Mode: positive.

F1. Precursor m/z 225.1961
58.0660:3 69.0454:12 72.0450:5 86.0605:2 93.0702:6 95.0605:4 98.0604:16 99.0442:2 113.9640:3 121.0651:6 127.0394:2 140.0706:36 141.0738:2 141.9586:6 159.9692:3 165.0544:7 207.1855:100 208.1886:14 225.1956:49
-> C13H25N2O+; most likely C13H24N2O as [M+H]+. No structure assigned. Confidence 0.85. It comes off at 182 s.
Fragment ions: m/z 225.1956 C13H25N2O+ precursor; m/z 207.1855 C13H23N2+; m/z 121.0651 C8H9O+; m/z 98.0604 C5H8NO+; m/z 95.0605 C5H7N2+; m/z 93.0702 C7H9+; m/z 72.0450 C3H6NO+; m/z 69.0454 C3H5N2+

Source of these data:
Species named by the depositors: Water
Preparation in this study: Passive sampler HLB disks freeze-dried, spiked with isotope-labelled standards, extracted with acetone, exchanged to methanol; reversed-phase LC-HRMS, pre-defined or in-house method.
Method: in-house method, reversed-phase LC-HRMS
Material: drinking water passive sampler extract
Repository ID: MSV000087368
